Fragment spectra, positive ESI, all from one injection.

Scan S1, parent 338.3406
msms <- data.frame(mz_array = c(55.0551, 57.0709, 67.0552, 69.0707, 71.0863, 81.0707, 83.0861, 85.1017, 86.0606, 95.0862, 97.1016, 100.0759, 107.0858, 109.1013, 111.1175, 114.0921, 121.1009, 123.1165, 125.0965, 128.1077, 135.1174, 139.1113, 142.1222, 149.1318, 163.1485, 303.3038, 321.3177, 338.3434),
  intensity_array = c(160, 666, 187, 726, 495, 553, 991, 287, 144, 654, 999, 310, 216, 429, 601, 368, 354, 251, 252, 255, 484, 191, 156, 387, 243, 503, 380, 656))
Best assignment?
Ion C22H44NO+, likely [M+H]+ of C22H43NO; structure open. Likely class: Fatty Acyls. Estimated probability 0.95. Retention time: 18.1 min. Energy setting: 30.
Peak assignments: 338.3434 = C22H44NO+ precursor | 163.1485 = C12H19+ (loss of C10H25NO) | 142.1222 = C8H16NO+ (loss of C14H28) | 139.1113 = C9H15O+ (loss of C13H29N) | 135.1174 = C10H15+ | 128.1077 = C7H14NO+ | 125.0965 = C8H13O+ | 123.1165 = C9H15+ | 121.1009 = C9H13+ | 114.0921 = C6H12NO+ | 111.1175 = C8H15+ | 109.1013 = C8H13+ | 107.0858 = C8H11+ | 100.0759 = C5H10NO+ | 97.1016 = C7H13+ | 95.0862 = C7H11+ | 86.0606 = C4H8NO+ | 85.1017 = C6H13+ | 83.0861 = C6H11+ | 81.0707 = C6H9+ | 71.0863 = C5H11+ | 69.0707 = C5H9+ | 67.0552 = C5H7+ | 57.0709 = C4H9+ | 55.0551 = C4H7+

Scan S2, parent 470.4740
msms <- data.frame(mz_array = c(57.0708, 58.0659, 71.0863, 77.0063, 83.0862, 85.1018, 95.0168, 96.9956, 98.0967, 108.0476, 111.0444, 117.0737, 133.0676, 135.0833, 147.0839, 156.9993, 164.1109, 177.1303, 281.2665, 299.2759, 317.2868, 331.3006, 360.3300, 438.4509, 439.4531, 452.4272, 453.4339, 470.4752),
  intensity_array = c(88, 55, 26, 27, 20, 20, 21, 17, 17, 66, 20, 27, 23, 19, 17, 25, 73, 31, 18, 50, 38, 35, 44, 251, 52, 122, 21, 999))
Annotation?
Mass differences fit CH4O to 438.4509. Small ions: 111.0444 C6H7O2+, 98.0967 C6H12N+, 85.1018 C6H13+, 83.0862 C6H11+, 71.0863 C5H11+, 58.0659 C3H8N+. No formula scored well. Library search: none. Retention time: 18.1 min. Energy setting: 30.

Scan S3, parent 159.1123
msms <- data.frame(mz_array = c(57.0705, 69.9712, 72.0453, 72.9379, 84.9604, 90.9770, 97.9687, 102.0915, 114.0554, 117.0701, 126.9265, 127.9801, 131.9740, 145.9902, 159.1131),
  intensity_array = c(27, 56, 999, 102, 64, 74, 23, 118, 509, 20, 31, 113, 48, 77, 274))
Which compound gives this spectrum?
Tentatively N,N-dimethylmorpholine-4-carboxamide, CN(C)C(=O)N1CCOCC1 (C7H14N2O2, [M+H]+). Estimated probability 0.54. Retention time: 18.1 min. Energy setting: 30.
Peak assignments: 159.1131 = C7H15N2O2+ precursor | 114.0554 = C5H8NO2+ (loss of C2H7N) | 102.0915 = C5H12NO+ (loss of C2H3NO) | 72.0453 = C3H6NO+ (loss of C4H9NO)
Candidates for C7H14N2O2 [M+H]+, with the chance of each: 0.54 N,N-dimethylmorpholine-4-carboxamide, CN(C)C(=O)N1CCOCC1 | 0.46 other

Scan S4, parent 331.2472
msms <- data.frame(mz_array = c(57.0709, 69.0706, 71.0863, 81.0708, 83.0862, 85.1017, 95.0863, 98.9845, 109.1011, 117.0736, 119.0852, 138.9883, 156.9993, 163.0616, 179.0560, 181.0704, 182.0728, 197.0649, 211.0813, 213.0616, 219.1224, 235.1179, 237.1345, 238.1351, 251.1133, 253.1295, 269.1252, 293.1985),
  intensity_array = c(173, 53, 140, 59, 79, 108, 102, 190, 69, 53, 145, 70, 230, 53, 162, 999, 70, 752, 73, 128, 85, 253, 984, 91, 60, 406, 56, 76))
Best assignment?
Small ions: 109.1011 C8H13+, 95.0863 C7H11+, 85.1017 C6H13+, 83.0862 C6H11+, 81.0708 C6H9+, 71.0863 C5H11+, 69.0706 C5H9+. No formula scored well. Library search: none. Retention time: 18.0 min. Energy setting: 30.

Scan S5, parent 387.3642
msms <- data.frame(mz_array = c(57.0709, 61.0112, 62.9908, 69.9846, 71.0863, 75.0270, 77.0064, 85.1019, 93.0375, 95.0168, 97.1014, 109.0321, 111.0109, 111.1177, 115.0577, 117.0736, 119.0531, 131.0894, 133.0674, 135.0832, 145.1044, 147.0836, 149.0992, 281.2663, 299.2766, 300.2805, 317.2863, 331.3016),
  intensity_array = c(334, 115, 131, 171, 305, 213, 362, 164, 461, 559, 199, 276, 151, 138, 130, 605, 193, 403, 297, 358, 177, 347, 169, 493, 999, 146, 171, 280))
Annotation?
Small ions: 111.1177 C8H15+, 97.1014 C7H13+, 85.1019 C6H13+, 71.0863 C5H11+. No formula scored well. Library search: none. Retention time: 18.1 min. Energy setting: 30.

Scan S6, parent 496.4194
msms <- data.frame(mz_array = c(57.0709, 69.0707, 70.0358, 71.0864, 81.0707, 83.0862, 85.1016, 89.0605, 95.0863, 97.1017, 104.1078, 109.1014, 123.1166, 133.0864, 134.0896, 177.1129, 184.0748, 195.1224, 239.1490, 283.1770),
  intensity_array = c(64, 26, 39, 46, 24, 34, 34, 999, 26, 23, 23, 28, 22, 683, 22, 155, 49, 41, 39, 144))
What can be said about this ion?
Ion C26H58NO7+, likely [M+NH4]+ of C26H54O7; structure open. Estimated probability 0.88. Retention time: 18.1 min. Energy setting: 30.
Peak assignments: 283.1770 = C12H27O7+ | 195.1224 = C8H19O5+ | 71.0864 = C5H11+ | 57.0709 = C4H9+
Candidates for C26H54O7 [M+NH4]+, with the chance of each: 0.30 3,6,9,12,15,18-Hexaoxadotriacontan-1-ol, CCCCCCCCCCCCCCOCCOCCOCCOCCOCCOCCO | 0.07 CCCCCCCCCCCCC(C)OCCOCCOCCOCCOCCOCCO (in silico) | 0.63 other

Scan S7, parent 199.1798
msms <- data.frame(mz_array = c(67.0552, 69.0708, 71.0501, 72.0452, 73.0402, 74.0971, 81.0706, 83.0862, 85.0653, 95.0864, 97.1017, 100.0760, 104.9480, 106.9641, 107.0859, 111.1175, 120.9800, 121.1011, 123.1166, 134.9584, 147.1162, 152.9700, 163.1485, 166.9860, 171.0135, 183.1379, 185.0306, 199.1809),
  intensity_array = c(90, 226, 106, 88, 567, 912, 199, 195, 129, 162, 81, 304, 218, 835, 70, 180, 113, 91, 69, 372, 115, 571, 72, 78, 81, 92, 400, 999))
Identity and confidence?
Ion C11H23N2O+, likely [M+H]+ of C11H22N2O; structure open. A better scan would help confirm this. Estimated probability 0.85. Retention time: 18.1 min. Energy setting: 30.
Peak assignments: 199.1809 = C11H23N2O+ precursor | 123.1166 = C9H15+ (loss of C2H8N2O) | 121.1011 = C9H13+ (loss of C2H10N2O) | 111.1175 = C8H15+ (loss of C3H8N2O) | 107.0859 = C8H11+ (loss of C3H12N2O) | 100.0760 = C5H10NO+ (loss of C6H13N) | 97.1017 = C7H13+ (loss of C4H10N2O) | 95.0864 = C7H11+ (loss of C4H12N2O) | 85.0653 = C5H9O+ (loss of C6H14N2) | 83.0862 = C6H11+ (loss of C5H12N2O) | 81.0706 = C6H9+ (loss of C5H14N2O) | 74.0971 = C4H12N+ (loss of C7H11NO) | 73.0402 = C2H5N2O+ (loss of C9H18) | 72.0452 = C3H6NO+ (loss of C8H17N) | 71.0501 = C4H7O+ (loss of C7H16N2) | 69.0708 = C5H9+ (loss of C6H14N2O) | 67.0552 = C5H7+ (loss of C6H16N2O)

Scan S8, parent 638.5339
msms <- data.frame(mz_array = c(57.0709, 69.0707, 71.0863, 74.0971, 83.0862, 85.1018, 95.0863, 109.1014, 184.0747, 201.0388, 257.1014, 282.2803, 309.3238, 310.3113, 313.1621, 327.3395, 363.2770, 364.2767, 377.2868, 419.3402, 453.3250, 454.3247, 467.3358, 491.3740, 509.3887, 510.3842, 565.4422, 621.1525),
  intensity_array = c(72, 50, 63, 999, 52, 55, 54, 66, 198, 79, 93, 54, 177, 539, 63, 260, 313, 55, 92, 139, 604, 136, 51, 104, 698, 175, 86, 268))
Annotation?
Small ions: 109.1014 C8H13+, 95.0863 C7H11+, 85.1018 C6H13+, 83.0862 C6H11+, 74.0971 C4H12N+, 71.0863 C5H11+. No formula scored well. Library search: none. Retention time: 18.1 min. Energy setting: 30.

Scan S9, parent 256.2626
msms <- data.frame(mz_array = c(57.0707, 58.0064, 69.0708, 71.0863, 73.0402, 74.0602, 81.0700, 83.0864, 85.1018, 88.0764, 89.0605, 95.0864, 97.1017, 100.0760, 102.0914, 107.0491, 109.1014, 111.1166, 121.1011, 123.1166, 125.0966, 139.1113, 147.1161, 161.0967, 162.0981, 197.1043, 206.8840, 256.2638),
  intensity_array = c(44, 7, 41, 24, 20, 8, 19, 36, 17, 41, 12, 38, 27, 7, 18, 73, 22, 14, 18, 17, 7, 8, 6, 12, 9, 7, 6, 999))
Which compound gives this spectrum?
Ion C16H34NO+, likely [M+H]+ of C16H33NO; structure open. Estimated probability 0.73. Retention time: 18.0 min. Energy setting: 30.
Peak assignments: 256.2638 = C16H34NO+ precursor | 139.1113 = C9H15O+ (loss of C7H19N) | 125.0966 = C8H13O+ (loss of C8H21N) | 123.1166 = C9H15+ (loss of C7H19NO) | 121.1011 = C9H13+ (loss of C7H21NO) | 111.1166 = C8H15+ (loss of C8H19NO) | 109.1014 = C8H13+ (loss of C8H21NO) | 102.0914 = C5H12NO+ (loss of C11H22) | 100.0760 = C5H10NO+ (loss of C11H24) | 97.1017 = C7H13+ (loss of C9H21NO) | 95.0864 = C7H11+ (loss of C9H23NO) | 88.0764 = C4H10NO+ (loss of C12H24) | 85.1018 = C6H13+ (loss of C10H21NO) | 83.0864 = C6H11+ (loss of C10H23NO) | 81.0700 = C6H9+ (loss of C10H25NO) | 74.0602 = C3H8NO+ (loss of C13H26) | 71.0863 = C5H11+ (loss of C11H23NO) | 69.0708 = C5H9+ (loss of C11H25NO) | 57.0707 = C4H9+ (loss of C12H25NO)
Candidates for C16H33NO [M+H]+, with the chance of each: 0.33 Palmitamide, CCCCCCCCCCCCCCCC(N)=O | 0.67 other

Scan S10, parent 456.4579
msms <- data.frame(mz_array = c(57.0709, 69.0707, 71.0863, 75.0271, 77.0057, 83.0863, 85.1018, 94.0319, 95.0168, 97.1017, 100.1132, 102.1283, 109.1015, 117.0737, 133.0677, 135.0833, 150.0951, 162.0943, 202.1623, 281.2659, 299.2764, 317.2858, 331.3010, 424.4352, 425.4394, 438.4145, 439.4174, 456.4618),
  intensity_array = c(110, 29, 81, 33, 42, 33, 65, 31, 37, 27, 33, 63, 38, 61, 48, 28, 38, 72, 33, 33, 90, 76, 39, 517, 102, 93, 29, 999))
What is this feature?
Mass differences fit CH4O to 424.4352. Small ions: 109.1015 C8H13+, 102.1283 C6H16N+, 97.1017 C7H13+, 85.1018 C6H13+, 83.0863 C6H11+, 71.0863 C5H11+, 69.0707 C5H9+. No formula scored well. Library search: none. Retention time: 18.0 min. Energy setting: 30.

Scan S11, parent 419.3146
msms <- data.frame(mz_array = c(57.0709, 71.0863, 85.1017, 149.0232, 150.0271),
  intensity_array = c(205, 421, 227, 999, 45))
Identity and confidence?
Small ions: 85.1017 C6H13+, 71.0863 C5H11+. No formula scored well. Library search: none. Retention time: 18.1 min. Energy setting: 30.

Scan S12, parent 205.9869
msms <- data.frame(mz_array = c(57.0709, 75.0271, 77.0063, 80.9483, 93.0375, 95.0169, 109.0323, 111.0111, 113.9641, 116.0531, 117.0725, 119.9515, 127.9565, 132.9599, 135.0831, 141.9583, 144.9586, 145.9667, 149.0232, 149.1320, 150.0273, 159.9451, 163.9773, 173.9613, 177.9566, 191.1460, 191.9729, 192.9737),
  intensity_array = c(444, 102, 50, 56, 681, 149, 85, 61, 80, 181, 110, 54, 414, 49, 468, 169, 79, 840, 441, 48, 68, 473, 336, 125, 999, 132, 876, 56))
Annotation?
Reads as inorganic or metal-containing ion. Estimated probability 0.80. Retention time: 18.0 min. Energy setting: 30.

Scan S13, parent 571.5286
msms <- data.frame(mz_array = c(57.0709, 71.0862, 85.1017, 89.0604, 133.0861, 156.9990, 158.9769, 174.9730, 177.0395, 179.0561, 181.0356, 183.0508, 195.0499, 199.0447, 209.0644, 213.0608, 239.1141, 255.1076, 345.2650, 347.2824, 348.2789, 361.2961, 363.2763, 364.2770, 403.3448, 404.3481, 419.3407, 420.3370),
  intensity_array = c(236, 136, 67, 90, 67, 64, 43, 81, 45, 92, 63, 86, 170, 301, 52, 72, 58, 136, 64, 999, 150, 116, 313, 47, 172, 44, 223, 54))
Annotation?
Small ions: 133.0861 C6H13O3+, 89.0604 C4H9O2+, 85.1017 C6H13+, 71.0862 C5H11+. No formula scored well. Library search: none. Retention time: 18.1 min. Energy setting: 30.

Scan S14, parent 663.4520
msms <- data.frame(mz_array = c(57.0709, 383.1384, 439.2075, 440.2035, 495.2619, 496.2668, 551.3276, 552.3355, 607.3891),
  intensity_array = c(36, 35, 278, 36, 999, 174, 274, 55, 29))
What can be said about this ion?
Best ion formula, uncertain: C42H64O4P+. The call may need more than this one scan. Retention time: 18.0 min. Energy setting: 30.

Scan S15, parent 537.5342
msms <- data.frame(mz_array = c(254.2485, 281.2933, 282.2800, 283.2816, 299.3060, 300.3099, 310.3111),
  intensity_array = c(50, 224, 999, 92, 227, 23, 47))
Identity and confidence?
[M+H]+ of C34H68N2O2; a weak lead is N-[2-(hexadecanoylamino)ethyl]hexadecanamide, CCCCCCCCCCCCCCCC(=O)NCCNC(=O)CCCCCCCCCCCCCCC or something close to it. Likely class: Fatty Acyls. Estimated probability 0.68. Retention time: 18.1 min. Energy setting: 30.
Peak assignments: 310.3111 = C20H40NO+ | 299.3060 = C18H39N2O+ | 282.2800 = C18H36NO+ | 254.2485 = C16H32NO+
Candidates for C34H68N2O2 [M+H]+, with the chance of each: 0.68 N-[2-(hexadecanoylamino)ethyl]hexadecanamide, CCCCCCCCCCCCCCCC(=O)NCCNC(=O)CCCCCCCCCCCCCCC | 0.32 other

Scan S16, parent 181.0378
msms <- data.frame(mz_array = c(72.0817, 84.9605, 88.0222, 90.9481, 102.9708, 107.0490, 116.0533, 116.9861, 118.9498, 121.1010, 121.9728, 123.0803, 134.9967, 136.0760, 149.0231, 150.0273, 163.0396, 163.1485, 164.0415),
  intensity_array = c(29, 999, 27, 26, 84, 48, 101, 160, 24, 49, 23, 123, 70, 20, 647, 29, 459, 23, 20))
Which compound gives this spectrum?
Reads as metal adduct ion. Estimated probability 0.58. Retention time: 18.1 min. Energy setting: 30.

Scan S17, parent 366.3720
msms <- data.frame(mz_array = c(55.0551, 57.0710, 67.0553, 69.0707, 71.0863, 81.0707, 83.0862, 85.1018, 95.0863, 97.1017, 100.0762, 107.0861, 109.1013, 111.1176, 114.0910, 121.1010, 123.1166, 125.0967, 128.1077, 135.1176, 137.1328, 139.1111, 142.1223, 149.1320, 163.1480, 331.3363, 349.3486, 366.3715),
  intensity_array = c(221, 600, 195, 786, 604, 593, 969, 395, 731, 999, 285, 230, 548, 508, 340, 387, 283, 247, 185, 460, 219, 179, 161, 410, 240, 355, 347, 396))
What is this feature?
Ion C24H48NO+, likely [M+H]+ of C24H47NO; structure open. Likely class: Fatty Acyls. Estimated probability 0.92. Retention time: 18.1 min. Energy setting: 30.
Peak assignments: 366.3715 = C24H48NO+ precursor | 349.3486 = C24H45O+ (loss of NH3) | 331.3363 = C24H43+ (loss of H2O + NH3) | 163.1480 = C12H19+ | 149.1320 = C11H17+ | 142.1223 = C8H16NO+ | 137.1328 = C10H17+ | 135.1176 = C10H15+ | 128.1077 = C7H14NO+ | 125.0967 = C8H13O+ | 123.1166 = C9H15+ | 121.1010 = C9H13+ | 114.0910 = C6H12NO+ | 111.1176 = C8H15+ | 109.1013 = C8H13+ | 107.0861 = C8H11+ | 100.0762 = C5H10NO+ | 97.1017 = C7H13+ | 95.0863 = C7H11+ | 85.1018 = C6H13+ | 83.0862 = C6H11+ | 81.0707 = C6H9+ | 71.0863 = C5H11+ | 69.0707 = C5H9+ | 67.0553 = C5H7+ | 57.0710 = C4H9+ | 55.0551 = C4H7+

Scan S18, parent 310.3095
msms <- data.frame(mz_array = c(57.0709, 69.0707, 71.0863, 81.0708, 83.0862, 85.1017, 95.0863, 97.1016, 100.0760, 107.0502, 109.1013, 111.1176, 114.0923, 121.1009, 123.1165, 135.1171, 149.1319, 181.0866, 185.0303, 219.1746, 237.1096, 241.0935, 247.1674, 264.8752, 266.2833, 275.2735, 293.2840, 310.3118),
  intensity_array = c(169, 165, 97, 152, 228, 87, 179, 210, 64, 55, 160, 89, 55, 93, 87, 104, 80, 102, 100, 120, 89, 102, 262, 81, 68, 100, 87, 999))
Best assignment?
The ion is C20H40NO+. Estimated probability 0.94. Retention time: 18.0 min. Energy setting: 30.
Peak assignments: 310.3118 = C20H40NO+ precursor | 293.2840 = C20H37O+ (loss of NH3) | 275.2735 = C20H35+ (loss of H2O + NH3) | 135.1171 = C10H15+ (loss of C10H25NO) | 123.1165 = C9H15+ (loss of C11H25NO) | 121.1009 = C9H13+ (loss of C11H27NO) | 114.0923 = C6H12NO+ (loss of C14H28) | 111.1176 = C8H15+ (loss of C12H25NO) | 109.1013 = C8H13+ | 100.0760 = C5H10NO+ | 97.1016 = C7H13+ | 95.0863 = C7H11+ | 85.1017 = C6H13+ | 83.0862 = C6H11+ | 81.0708 = C6H9+ | 71.0863 = C5H11+ | 69.0707 = C5H9+ | 57.0709 = C4H9+

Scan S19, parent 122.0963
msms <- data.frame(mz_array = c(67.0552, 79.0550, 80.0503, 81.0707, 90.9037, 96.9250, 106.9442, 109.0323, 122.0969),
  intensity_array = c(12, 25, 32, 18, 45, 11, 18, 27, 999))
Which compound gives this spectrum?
The ion is C8H12N+. Retention time: 18.0 min. Energy setting: 30.

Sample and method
Sample origin: Homo sapiens
Acquired on: Agilent 6545 QTOF
Sample metadata: extract: 80% methanol; material: breast cancer cells; genotype: KDM2B knockdown (shKDM2B); strain: MDA-MB-231; chromatography: Reversed phase; Agilent InfityLab Poroshell 120 SB-C18 (100 x 2.1mm, 2.7um)
Title: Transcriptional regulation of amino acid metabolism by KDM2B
